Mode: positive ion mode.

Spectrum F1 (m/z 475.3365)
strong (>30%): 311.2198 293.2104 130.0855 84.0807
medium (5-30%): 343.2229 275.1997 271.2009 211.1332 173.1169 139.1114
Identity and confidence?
Tentative composition C24H47N2O7+. Estimated probability 0.59. Observed at 3.4 min.
Peak assignments: 84.0807 C5H10N+ | 130.0855 C6H12NO2+ | 139.1114 C9H15O+ | 173.1169 C9H17O3+ | 211.1332 C12H19O3+ | 271.2009 C14H27N2O3+ | 311.2198 C18H31O4+ | 343.2229 C17H31N2O5+

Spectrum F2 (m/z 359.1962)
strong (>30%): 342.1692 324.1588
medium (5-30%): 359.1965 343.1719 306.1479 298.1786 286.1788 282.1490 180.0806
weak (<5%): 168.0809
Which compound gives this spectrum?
Likely formula C20H26N2O4 ([M+H]+, ion C20H27N2O4+). Estimated probability 0.89. Observed at 3.6 min.
Peak assignments: 168.0809 C12H10N+ | 180.0806 C13H10N+ | 282.1490 C18H20NO2+ | 286.1788 C18H24NO2+ | 298.1786 C19H24NO2+ | 306.1479 C20H20NO2+ | 324.1588 C20H22NO3+ | 342.1692 C20H24NO4+ | 359.1965 C20H27N2O4+ (precursor)
Chance of each structure for C20H26N2O4 [M+H]+: O=C(O)CCCCCCCC1NC(C(=O)O)Cc2c1[nH]c1ccccc21 (in silico): 0.17 | other: 0.83

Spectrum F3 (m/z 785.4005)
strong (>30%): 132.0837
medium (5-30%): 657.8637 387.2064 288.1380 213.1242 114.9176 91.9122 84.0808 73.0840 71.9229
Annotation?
Likely formula C38H56N8O8S ([M+H]+, ion C38H57N8O8S+). A better scan would help confirm this. Estimated probability 0.73. Observed at 3.6 min.
Peak assignments: 84.0808 C5H10N+ | 132.0837 C6H14NS+

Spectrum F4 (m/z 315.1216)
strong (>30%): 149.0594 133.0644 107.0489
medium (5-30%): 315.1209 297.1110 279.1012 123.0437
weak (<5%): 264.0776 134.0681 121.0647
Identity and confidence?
Tentatively 6-Hydroxyenterolactone, O=C1OCC(Cc2cccc(O)c2)C1Cc1cc(O)ccc1O or a related isomer (C18H18O5, [M+H]+). Class: Furanoid lignans. Estimated probability 0.52. Observed at 3.6 min.
Peak assignments: 107.0489 C7H7O+ | 121.0647 C8H9O+ | 123.0437 C7H7O2+ | 133.0644 C9H9O+ | 149.0594 C9H9O2+ | 279.1012 C18H15O3+ | 297.1110 C18H17O4+ | 315.1209 C18H19O5+ (precursor)
Chance of each structure for C18H18O5 [M+H]+: 5-Hydroxyenterolactone, O=C1OCC(Cc2cccc(O)c2)C1Cc1cc(O)cc(O)c1: 0.26 | 4'-Hydroxyenterolactone, O=C1OCC(Cc2ccc(O)c(O)c2)C1Cc1cccc(O)c1: 0.10 | 4-Hydroxyenterolactone, O=C1OCC(Cc2cccc(O)c2)C1Cc1ccc(O)c(O)c1: 0.08 | 6'-Hydroxyenterolactone, O=C1OCC(Cc2cc(O)ccc2O)C1Cc1cccc(O)c1: 0.04 | 6-Hydroxyenterolactone, O=C1OCC(Cc2cccc(O)c2)C1Cc1cc(O)ccc1O: 0.04 | other: 0.48

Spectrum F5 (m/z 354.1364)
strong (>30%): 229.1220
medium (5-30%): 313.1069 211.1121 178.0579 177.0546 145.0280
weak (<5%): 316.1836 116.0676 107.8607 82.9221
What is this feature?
Tentative composition C17H24NO5S+. A better scan would help confirm this. Estimated probability 0.87. Observed at 3.6 min.
Peak assignments: 145.0280 C9H5O2+ | 177.0546 C10H9O3+ | 211.1121 C15H15O+ | 229.1220 C15H17O2+

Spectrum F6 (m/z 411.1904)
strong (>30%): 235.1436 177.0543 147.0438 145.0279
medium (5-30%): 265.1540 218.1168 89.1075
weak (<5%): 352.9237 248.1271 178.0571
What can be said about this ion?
[M+H]+ of C23H26N2O5, probably COc1cc(C=CC(=O)NCCCCNC(=O)C=Cc2ccc(O)cc2)ccc1O. Class: Cinnamic acids and derivatives. Estimated probability 0.72. Observed at 3.6 min.
Peak assignments: 89.1075 C4H13N2+ | 145.0279 C9H5O2+ | 147.0438 C9H7O2+ coumaroyl acylium | 177.0543 C10H9O3+ feruloyl acylium | 218.1168 C13H16NO2+ from *CCCCNC(=O)C=Cc1ccc(O)cc1 | 235.1436 C13H19N2O2+ from *NCCCCNC(=O)C=Cc1ccc(O)cc1 | 248.1271 C14H18NO3+ from *CCCCNC(=O)C=Cc1ccc(O)c(OC)c1 | 265.1540 C14H21N2O3+
Chance of each structure for C23H26N2O5 [M+H]+: COc1cc(C=CC(=O)NCCCCNC(=O)C=Cc2ccc(O)cc2)ccc1O: 0.72 | Coumaroyl feruloylputrescine, COc1cc(C=CC(=O)N(CCCCN)C(=O)C=Cc2ccc(O)cc2)ccc1O: 0.04 | other: 0.24

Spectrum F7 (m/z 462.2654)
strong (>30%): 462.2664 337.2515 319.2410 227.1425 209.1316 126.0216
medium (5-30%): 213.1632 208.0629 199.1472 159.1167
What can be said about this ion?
Tentative composition C26H40NO4S+. Estimated probability 0.64. Observed at 3.6 min.
Peak assignments: 126.0216 C2H8NO3S+ | 159.1167 C12H15+ | 199.1472 C15H19+ | 208.0629 C7H14NO4S+ | 209.1316 C16H17+ | 213.1632 C16H21+ | 227.1425 C16H19O+ | 319.2410 C24H31+ | 337.2515 C24H33O+ | 462.2664 C26H40NO4S+ (precursor)

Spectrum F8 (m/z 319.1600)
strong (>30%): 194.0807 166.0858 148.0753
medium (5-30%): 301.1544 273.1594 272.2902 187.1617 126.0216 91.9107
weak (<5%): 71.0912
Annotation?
Candidate ion formulas, none certain: C12H23N4O6+ 0.31. Observed at 3.6 min.

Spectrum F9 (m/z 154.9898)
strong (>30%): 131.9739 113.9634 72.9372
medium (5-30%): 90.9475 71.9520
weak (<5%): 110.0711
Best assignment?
Reads as inorganic or metal-containing ion. Estimated probability 0.80. Observed at 3.7 min.

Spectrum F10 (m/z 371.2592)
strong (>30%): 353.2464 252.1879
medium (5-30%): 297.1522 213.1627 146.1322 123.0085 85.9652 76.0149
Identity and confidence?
Tentative composition C24H35O3+. A better scan would help confirm this. Estimated probability 0.80. Observed at 3.7 min.
Peak assignments: 213.1627 C16H21+ | 252.1879 C19H24+• | 353.2464 C24H33O2+

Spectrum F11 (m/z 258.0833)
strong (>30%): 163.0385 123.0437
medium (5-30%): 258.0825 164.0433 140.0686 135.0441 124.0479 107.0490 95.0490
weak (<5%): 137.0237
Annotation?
Fragments with one fitting formula: 123.0437 C7H7O2+, 107.0490 C7H7O+, 95.0490 C6H7O+. Observed at 3.7 min.

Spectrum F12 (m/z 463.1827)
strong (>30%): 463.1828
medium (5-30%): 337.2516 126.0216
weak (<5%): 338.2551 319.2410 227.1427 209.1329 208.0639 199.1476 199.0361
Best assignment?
[M+Na]+ of C24H28N2O6, probably Diferuloyl putrescine, COc1cc(C=CC(=O)NCCCCNC(=O)C=Cc2ccc(O)c(OC)c2)ccc1O. Class: Cinnamic acids and derivatives. Another ion of the same compound would help confirm this. Estimated probability 0.88. Observed at 3.7 min.
Peak assignments: 199.0361 C10H8NaO3+ | 199.1476 C15H19+ | 209.1329 C16H17+ | 227.1427 C16H19O+ | 463.1828 C24H28N2NaO6+ (precursor)

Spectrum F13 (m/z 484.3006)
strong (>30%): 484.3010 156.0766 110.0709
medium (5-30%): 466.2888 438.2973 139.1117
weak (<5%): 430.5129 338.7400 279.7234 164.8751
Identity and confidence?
Likely formula C24H41N3O7 ([M+H]+, ion C24H42N3O7+). Class: Carboxylic acids and derivatives. Estimated probability 0.79. Observed at 3.7 min.
Peak assignments: 110.0709 C5H8N3+ | 139.1117 C9H15O+ | 156.0766 C6H10N3O2+ | 438.2973 C23H40N3O5+ | 466.2888 C24H40N3O6+ | 484.3010 C24H42N3O7+ (precursor)
Chance of each structure for C24H41N3O7 [M+H]+: CC(CCCCCCCCCC(=O)NC(Cc1cnc[nH]1)C(=O)O)OC1OC(C)C(O)CC1O (in silico): 0.11 | other: 0.89

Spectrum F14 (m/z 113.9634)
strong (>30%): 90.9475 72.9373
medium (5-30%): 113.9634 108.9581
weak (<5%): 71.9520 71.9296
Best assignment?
Probably not a sample metabolite as such: iron adduct ion, FeC2H4NO+. Estimated probability 0.97. Observed at 3.7 min.

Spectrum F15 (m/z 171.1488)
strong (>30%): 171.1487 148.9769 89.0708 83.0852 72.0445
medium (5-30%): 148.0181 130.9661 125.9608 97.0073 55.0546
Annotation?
Tentatively 3-Cyclohexyl-1,1-dimethylurea, CN(C)C(=O)NC1CCCCC1 or a related isomer (C9H18N2O, [M+H]+). Estimated probability 0.56. Observed at 3.7 min.
Peak assignments: 55.0546 C4H7+ | 72.0445 C3H6NO+ | 83.0852 C6H11+ | 89.0708 C3H9N2O+ | 171.1487 C9H19N2O+ (precursor)
Chance of each structure for C9H18N2O [M+H]+: 3-Cyclohexyl-1,1-dimethylurea, CN(C)C(=O)NC1CCCCC1: 0.48 | other: 0.52

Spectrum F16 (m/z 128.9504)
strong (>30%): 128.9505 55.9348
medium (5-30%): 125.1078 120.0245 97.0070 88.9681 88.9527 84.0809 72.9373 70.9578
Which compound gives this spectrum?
Reads as inorganic or metal-containing ion. Estimated probability 0.80. Observed at 3.8 min.

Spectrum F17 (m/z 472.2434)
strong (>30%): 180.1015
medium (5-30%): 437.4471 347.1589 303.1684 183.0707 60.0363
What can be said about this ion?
Tentative composition C25H34N3O6+. Another ion of the same compound would help confirm this. Estimated probability 0.76. Observed at 3.8 min.
Peak assignments: 180.1015 C10H14NO2+ | 347.1589 C18H23N2O5+

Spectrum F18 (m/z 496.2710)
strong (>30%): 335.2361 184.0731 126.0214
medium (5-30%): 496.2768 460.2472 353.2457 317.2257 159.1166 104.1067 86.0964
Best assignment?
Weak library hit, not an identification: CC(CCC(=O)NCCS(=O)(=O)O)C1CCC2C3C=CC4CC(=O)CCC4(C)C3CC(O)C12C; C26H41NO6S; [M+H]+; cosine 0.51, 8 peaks. Fragments with one fitting formula: 159.1166 C12H15+, 104.1067 C5H14NO+, 86.0964 C5H12N+. Commonly read as 104.1067 (choline), though other structures fit. Observed at 3.8 min.

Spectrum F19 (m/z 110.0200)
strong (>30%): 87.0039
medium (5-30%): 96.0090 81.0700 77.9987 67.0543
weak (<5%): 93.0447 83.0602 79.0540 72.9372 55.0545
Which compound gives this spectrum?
Unknown. Observed at 3.8 min.

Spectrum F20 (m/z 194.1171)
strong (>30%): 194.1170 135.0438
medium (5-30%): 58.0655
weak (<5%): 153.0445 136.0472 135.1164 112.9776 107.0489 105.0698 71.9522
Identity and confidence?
Tentatively (4-carboxyphenyl)methyl-trimethylazanium, C[N+](C)(C)Cc1ccc(C(=O)O)cc1 or a related isomer (C11H16NO2, [M]+). Estimated probability 0.52. Observed at 3.9 min.
Peak assignments: 58.0655 C3H8N+ | 135.0438 C8H7O2+ | 194.1170 C11H16NO2+ (precursor)
Chance of each structure for C11H16NO2 [M]+: (4-carboxyphenyl)methyl-trimethylazanium, C[N+](C)(C)Cc1ccc(C(=O)O)cc1: 0.49 | (3-carboxyphenyl)methyl-trimethylazanium, C[N+](C)(C)Cc1cccc(C(=O)O)c1: 0.06 | other: 0.45

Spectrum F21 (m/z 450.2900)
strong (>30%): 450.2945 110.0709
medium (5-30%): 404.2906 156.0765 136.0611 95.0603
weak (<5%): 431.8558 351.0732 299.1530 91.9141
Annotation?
Fragments with one fitting formula: 156.0765 C6H10N3O2+, 110.0709 C5H8N3+, 95.0603 C5H7N2+. Commonly read as 110.0709 (histidine immonium), though other structures fit. Observed at 3.9 min.

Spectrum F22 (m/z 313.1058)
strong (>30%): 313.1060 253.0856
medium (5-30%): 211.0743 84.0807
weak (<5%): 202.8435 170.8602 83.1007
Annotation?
Tentative composition C18H17O5+. Estimated probability 0.63. Observed at 3.9 min.
Peak assignments: 211.0743 C14H11O2+ | 253.0856 C16H13O3+ | 313.1060 C18H17O5+ (precursor)
Chance of each structure for C18H16O5 [M+H]+: Combretastatin D-1, O=C1CCc2ccc(O)c(c2)Oc2ccc(cc2)C2OC2CO1: 0.26 | O=C1CCc2ccc(O)c(c2)Oc2cccc(c2)C2OC2CO1: 0.04 | other: 0.70

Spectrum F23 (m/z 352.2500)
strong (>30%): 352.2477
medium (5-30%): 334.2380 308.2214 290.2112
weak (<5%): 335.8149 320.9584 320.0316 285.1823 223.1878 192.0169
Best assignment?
Tentative composition C20H34NO4+. Estimated probability 0.75. Observed at 3.9 min.
Peak assignments: 290.2112 C18H28NO2+ | 308.2214 C18H30NO3+ | 334.2380 C20H32NO3+ | 352.2477 C20H34NO4+ (precursor)

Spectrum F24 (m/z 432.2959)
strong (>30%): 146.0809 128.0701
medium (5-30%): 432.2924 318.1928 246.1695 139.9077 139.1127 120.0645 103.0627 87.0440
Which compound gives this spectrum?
Tentative composition C22H42NO7+. A better scan would help confirm this. Estimated probability 0.73. Observed at 3.9 min.
Peak assignments: 87.0440 C4H7O2+ | 120.0645 C4H10NO3+ | 128.0701 C6H10NO2+ | 146.0809 C6H12NO3+ | 246.1695 C12H24NO4+ | 432.2924 C22H42NO7+ (precursor)

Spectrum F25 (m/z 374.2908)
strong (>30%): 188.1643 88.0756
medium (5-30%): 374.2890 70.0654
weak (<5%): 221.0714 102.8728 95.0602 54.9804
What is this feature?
Likely formula C20H39NO5 ([M+H]+, ion C20H40NO5+). Estimated probability 0.83. Observed at 4.0 min.
Peak assignments: 70.0654 C4H8N+ | 88.0756 C4H10NO+ | 188.1643 C10H22NO2+ | 374.2890 C20H40NO5+ (precursor)

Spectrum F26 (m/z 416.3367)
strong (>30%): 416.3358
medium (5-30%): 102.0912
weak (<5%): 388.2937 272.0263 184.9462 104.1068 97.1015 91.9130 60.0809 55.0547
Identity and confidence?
Tentative composition C23H46NO5+. A better scan would help confirm this. Estimated probability 0.79. Observed at 4.0 min.
Peak assignments: 55.0547 C4H7+ | 60.0809 C3H10N+ | 97.1015 C7H13+ | 102.0912 C5H12NO+ | 104.1068 C5H14NO+ | 416.3358 C23H46NO5+ (precursor)

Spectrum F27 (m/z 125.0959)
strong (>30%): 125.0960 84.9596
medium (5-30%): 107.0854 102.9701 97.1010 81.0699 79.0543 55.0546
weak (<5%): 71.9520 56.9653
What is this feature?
Likely formula C8H12O ([M+H]+, ion C8H13O+). Some main peaks are unassigned, so the spectrum may be mixed. Observed at 4.1 min.

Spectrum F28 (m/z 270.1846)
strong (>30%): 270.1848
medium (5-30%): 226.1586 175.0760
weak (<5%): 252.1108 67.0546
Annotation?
Likely formula C18H23NO ([M+H]+, ion C18H24NO+). Observed at 4.1 min.

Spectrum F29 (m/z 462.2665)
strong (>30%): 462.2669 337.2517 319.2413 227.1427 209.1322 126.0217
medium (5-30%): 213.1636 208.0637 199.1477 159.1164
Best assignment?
Tentative composition C26H40NO4S+. Estimated probability 0.64. Observed at 4.1 min.
Peak assignments: 126.0217 C2H8NO3S+ | 159.1164 C12H15+ | 199.1477 C15H19+ | 208.0637 C7H14NO4S+ | 209.1322 C16H17+ | 213.1636 C16H21+ | 227.1427 C16H19O+ | 319.2413 C24H31+ | 337.2517 C24H33O+ | 462.2669 C26H40NO4S+ (precursor)

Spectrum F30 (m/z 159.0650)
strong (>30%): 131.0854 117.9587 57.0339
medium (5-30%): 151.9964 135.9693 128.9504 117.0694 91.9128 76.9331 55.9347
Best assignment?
Tentative composition C7H11O4+. A better scan would help confirm this. Observed at 4.2 min.

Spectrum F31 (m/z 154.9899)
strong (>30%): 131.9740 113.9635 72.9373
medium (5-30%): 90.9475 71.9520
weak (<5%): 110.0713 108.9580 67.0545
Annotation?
Reads as inorganic or metal-containing ion. Estimated probability 0.80. Observed at 4.2 min.

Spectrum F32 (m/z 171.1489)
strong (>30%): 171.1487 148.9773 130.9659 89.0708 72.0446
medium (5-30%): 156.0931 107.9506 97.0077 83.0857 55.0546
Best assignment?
[M+H]+ of C9H18N2O; best candidate, uncertain: 3-Cyclohexyl-1,1-dimethylurea, CN(C)C(=O)NC1CCCCC1. Estimated probability 0.58. Observed at 4.2 min.
Peak assignments: 55.0546 C4H7+ | 72.0446 C3H6NO+ | 83.0857 C6H11+ | 89.0708 C3H9N2O+ | 171.1487 C9H19N2O+ (precursor)
Chance of each structure for C9H18N2O [M+H]+: 3-Cyclohexyl-1,1-dimethylurea, CN(C)C(=O)NC1CCCCC1: 0.58 | other: 0.42

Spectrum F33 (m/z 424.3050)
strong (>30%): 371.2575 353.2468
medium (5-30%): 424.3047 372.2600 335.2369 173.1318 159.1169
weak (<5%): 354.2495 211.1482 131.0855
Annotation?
Likely 3-Dehydrocholic acid, CC(CCC(=O)O)C1CCC2C3C(O)CC4CC(=O)CCC4(C)C3CC(O)C12C or a close isomer (C24H38O5, [M+NH4]+). Class: Steroids and steroid derivatives. Estimated probability 0.87. Observed at 4.2 min.
Peak assignments: 159.1169 C12H15+ | 173.1318 C13H17+ | 335.2369 C24H31O+ | 353.2468 C24H33O2+ | 371.2575 C24H35O3+ | 424.3047 C24H42NO5+ (precursor)
Chance of each structure for C24H38O5 [M+NH4]+: 3-Dehydrocholic acid, CC(CCC(=O)O)C1CCC2C3C(O)CC4CC(=O)CCC4(C)C3CC(O)C12C: 0.39 | other: 0.61

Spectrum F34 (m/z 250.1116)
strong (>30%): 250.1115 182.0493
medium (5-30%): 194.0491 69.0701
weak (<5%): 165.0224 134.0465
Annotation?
[M+H]+ of C11H15N5S; best candidate, uncertain: N-(3-methylbut-2-enyl)-2-methylsulfanyl-7H-purin-6-amine, CSc1nc(NCC=C(C)C)c2[nH]cnc2n1. Estimated probability 0.62. Observed at 4.2 min.
Peak assignments: 69.0701 C5H9+ | 182.0493 C6H8N5S+ | 194.0491 C7H8N5S+ | 250.1115 C11H16N5S+ (precursor)
Chance of each structure for C11H15N5S [M+H]+: N-(3-methylbut-2-enyl)-2-methylsulfanyl-7H-purin-6-amine, CSc1nc(NCC=C(C)C)c2[nH]cnc2n1: 0.62 | other: 0.38

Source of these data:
Sample origin: Mus musculus
Acquired on: Q Exactive
Run details: time: necropsy; strain: C57BL/6N; extract: methanol-water (1:1); treatment: MV; method: C18 reverse phase, positive mode, Q Exactive; sleep: ad libitum; latitude and longitude as deposited: 42.06 N, 87.67 W; material: stool
Data set: ONR Primary - Stool
Accession: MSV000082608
